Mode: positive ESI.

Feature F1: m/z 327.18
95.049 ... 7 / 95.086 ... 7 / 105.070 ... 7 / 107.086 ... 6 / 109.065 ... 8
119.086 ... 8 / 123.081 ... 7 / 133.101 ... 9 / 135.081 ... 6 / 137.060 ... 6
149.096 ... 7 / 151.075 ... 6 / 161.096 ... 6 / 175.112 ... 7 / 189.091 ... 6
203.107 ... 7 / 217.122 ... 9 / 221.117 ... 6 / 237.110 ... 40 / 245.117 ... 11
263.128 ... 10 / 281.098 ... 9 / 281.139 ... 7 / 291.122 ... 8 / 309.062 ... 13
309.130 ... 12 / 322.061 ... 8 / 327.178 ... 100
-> Low-mass fragments fit 149.096 C10H13O+, 135.081 C9H11O+, 133.101 C10H13+, 123.081 C8H11O+, 119.086 C9H11+, 109.065 C7H9O+, 107.086 C8H11+, 105.070 C8H9+, 95.086 C7H11+, 95.049 C6H7O+. It comes off at 317 s.

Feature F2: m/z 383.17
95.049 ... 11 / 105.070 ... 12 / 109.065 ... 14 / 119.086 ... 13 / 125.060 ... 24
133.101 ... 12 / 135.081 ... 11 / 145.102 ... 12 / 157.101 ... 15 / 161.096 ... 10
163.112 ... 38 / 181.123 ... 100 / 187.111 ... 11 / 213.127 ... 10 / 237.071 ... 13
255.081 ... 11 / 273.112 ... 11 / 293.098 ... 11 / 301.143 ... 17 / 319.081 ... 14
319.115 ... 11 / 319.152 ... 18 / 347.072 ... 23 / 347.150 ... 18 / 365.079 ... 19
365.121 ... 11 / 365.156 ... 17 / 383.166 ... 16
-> Low-mass fragments fit 163.112 C11H15O+, 157.101 C12H13+, 145.102 C11H13+, 135.081 C9H11O+, 133.101 C10H13+, 125.060 C7H9O2+, 119.086 C9H11+, 109.065 C7H9O+, 105.070 C8H9+, 95.049 C6H7O+. It comes off at 320 s.

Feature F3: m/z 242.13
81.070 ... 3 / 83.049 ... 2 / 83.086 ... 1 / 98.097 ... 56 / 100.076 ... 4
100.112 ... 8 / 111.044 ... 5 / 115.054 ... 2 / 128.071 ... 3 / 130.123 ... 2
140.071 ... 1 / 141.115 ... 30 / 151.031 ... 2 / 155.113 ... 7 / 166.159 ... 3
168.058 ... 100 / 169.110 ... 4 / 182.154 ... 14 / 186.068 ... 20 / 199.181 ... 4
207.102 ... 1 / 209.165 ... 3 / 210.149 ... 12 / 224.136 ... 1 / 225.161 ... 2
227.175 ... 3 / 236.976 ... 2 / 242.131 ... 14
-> Low-mass fragments fit 100.112 C6H14N+, 98.097 C6H12N+. It comes off at 321 s.

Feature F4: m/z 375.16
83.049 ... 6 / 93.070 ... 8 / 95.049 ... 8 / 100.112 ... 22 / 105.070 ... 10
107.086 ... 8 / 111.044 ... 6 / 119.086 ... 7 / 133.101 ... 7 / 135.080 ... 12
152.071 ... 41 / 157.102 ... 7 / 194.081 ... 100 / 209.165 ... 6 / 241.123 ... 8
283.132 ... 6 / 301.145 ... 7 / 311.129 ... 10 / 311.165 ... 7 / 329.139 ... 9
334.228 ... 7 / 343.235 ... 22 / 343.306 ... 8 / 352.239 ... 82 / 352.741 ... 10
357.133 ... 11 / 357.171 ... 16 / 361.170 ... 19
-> Low-mass fragments fit 157.102 C12H13+, 152.071 C8H10NO2+, 135.080 C9H11O+, 133.101 C10H13+, 119.086 C9H11+, 111.044 C6H7O2+, 107.086 C8H11+, 105.070 C8H9+, 100.112 C6H14N+, 95.049 C6H7O+, 93.070 C7H9+, 83.049 C5H7O+. It comes off at 321 s.

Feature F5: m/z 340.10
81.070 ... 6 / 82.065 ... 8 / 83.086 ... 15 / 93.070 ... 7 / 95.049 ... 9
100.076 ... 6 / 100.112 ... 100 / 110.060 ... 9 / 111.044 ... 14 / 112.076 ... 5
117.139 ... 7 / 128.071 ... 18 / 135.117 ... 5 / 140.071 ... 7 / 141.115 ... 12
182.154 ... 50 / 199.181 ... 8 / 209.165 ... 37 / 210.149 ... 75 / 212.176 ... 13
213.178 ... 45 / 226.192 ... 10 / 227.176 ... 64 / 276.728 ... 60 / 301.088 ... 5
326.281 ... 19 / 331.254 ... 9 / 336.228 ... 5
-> Low-mass fragments fit 140.071 C7H10NO2+, 128.071 C6H10NO2+, 117.139 C6H17N2+, 111.044 C6H7O2+, 110.060 C6H8NO+, 100.112 C6H14N+, 100.076 C5H10NO+, 95.049 C6H7O+, 93.070 C7H9+, 83.086 C6H11+, 82.065 C5H8N+, 81.070 C6H9+. It comes off at 322 s.

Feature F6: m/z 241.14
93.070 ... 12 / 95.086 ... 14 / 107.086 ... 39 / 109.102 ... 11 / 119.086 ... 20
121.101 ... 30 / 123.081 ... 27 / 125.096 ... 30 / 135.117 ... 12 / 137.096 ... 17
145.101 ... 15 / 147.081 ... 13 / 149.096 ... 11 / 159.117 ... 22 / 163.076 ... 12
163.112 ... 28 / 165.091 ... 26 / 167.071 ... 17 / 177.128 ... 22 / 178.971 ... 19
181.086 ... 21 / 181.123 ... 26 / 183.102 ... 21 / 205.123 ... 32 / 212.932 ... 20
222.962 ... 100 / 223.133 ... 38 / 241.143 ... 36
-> No annotation. It comes off at 324 s.

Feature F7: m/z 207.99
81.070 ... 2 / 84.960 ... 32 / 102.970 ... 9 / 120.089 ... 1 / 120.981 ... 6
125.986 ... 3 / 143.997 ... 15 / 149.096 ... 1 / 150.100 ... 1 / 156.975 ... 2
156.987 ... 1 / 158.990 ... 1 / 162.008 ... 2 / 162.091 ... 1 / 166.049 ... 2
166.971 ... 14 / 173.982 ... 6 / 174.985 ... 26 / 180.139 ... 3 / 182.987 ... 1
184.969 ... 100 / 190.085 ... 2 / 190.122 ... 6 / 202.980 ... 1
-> Reads as inorganic or metal-containing ion. Confidence 0.80. It comes off at 330 s.

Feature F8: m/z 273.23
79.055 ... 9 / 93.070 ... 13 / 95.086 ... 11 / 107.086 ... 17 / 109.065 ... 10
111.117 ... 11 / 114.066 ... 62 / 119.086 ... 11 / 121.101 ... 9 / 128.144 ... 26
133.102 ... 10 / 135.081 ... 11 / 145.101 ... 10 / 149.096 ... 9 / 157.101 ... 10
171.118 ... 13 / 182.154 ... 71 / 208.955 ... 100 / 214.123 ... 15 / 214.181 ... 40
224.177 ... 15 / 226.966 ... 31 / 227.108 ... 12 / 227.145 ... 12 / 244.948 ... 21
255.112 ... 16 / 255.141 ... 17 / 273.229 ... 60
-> Low-mass fragments fit 128.144 C8H18N+, 121.101 C9H13+, 114.066 C4H8N3O+, 111.117 C8H15+, 107.086 C8H11+, 95.086 C7H11+, 93.070 C7H9+, 79.055 C6H7+. It comes off at 334 s.

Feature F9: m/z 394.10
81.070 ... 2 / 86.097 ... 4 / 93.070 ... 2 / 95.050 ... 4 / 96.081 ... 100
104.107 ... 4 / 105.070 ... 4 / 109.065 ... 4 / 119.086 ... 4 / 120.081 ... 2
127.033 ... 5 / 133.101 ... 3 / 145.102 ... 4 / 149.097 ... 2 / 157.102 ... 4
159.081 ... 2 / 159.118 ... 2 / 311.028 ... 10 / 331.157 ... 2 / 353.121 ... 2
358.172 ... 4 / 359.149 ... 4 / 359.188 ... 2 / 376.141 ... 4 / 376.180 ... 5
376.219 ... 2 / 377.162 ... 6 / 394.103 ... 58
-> Low-mass fragments fit 96.081 C6H10N+. It comes off at 335 s.

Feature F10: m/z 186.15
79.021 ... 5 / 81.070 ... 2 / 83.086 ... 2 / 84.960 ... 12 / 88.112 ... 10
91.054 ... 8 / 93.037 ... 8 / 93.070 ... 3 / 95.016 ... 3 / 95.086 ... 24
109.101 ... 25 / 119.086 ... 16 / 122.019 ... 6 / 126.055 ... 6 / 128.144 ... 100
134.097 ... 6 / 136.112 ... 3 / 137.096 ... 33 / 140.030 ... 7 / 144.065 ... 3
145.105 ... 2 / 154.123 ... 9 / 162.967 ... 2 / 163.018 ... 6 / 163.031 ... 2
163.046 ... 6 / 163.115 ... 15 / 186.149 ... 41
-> Low-mass fragments fit 154.123 C9H16NO+, 128.144 C8H18N+, 109.101 C8H13+, 95.086 C7H11+, 88.112 C5H14N+. It comes off at 347 s.

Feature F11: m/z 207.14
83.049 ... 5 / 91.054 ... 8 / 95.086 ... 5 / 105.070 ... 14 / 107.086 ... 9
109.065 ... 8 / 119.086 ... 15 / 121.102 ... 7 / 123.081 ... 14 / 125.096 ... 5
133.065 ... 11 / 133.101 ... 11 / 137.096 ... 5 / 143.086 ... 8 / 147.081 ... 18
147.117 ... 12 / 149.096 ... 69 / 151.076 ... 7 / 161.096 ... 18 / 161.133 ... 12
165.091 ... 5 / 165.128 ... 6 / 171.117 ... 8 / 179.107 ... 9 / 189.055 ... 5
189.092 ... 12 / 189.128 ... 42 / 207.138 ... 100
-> Low-mass fragments fit 165.128 C11H17O+, 161.133 C12H17+, 149.096 C10H13O+, 147.117 C11H15+, 137.096 C9H13O+, 133.101 C10H13+, 125.096 C8H13O+, 123.081 C8H11O+, 121.102 C9H13+, 119.086 C9H11+, 109.065 C7H9O+, 107.086 C8H11+, 105.070 C8H9+, 95.086 C7H11+, 91.054 C7H7+, 83.049 C5H7O+. It comes off at 348 s.

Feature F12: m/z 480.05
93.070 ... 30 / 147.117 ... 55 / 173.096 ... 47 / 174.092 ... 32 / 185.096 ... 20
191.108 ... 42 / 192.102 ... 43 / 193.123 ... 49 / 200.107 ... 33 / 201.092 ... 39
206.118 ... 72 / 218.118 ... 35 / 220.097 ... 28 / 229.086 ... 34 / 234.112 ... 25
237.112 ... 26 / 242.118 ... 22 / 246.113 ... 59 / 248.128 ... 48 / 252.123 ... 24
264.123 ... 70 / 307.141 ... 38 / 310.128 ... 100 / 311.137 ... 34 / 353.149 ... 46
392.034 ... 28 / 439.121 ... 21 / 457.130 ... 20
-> Probably not a sample metabolite as such: calcium adduct ion, CaC18H20N2O9S+. Confidence 0.53. It comes off at 349 s.

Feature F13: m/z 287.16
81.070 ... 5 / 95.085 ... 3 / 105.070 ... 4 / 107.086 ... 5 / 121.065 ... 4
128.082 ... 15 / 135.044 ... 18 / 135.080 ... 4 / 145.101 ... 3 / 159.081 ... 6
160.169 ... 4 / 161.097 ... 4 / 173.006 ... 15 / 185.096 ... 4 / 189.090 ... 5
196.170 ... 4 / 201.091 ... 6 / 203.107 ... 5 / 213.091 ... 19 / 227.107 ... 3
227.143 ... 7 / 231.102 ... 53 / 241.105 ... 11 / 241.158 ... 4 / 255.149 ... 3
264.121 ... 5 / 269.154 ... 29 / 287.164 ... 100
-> Low-mass fragments fit 160.169 C9H22NO+, 145.101 C11H13+, 135.080 C9H11O+, 128.082 C5H10N3O+, 121.065 C8H9O+, 107.086 C8H11+, 105.070 C8H9+, 95.085 C7H11+, 81.070 C6H9+. It comes off at 355 s.

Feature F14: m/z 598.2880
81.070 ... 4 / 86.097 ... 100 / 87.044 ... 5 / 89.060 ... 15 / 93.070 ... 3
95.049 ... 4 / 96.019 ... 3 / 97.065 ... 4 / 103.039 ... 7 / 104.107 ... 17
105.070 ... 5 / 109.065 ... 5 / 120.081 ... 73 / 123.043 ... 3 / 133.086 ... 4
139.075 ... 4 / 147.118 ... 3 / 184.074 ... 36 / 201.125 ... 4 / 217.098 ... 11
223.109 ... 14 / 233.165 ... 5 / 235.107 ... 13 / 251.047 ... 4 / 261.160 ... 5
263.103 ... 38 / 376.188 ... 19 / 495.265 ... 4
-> Low-mass fragments fit 120.081 C8H10N+, 109.065 C7H9O+, 105.070 C8H9+, 104.107 C5H14NO+, 103.039 C4H7O3+, 89.060 C4H9O2+, 87.044 C4H7O2+, 86.097 C5H12N+. Often a marker: 120.081 (phenylalanine immonium), 104.107 (choline); isomers are possible. It comes off at 355 s.

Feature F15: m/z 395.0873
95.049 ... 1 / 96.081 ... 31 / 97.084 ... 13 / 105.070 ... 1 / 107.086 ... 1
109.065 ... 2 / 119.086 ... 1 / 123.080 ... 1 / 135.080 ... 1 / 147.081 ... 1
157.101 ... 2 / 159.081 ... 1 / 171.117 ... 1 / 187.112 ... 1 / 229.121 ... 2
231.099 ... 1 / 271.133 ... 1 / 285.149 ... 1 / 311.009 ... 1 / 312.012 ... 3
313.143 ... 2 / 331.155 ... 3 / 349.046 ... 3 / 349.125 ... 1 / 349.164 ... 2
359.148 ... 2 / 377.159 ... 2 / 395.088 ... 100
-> Low-mass fragments fit 157.101 C12H13+, 109.065 C7H9O+, 96.081 C6H10N+. It comes off at 357 s.

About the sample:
Organism listed for the study: Pseudonitzschia
Mass spectrometer: Q-Exactive
Preparation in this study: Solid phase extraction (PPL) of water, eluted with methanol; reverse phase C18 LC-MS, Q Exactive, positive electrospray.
Sample: extract: unfiltered; setting: coastal seawater site; material: coastal seawater dissolved organic matter
Study: Pseudonitzschia Metabolomes
Accession: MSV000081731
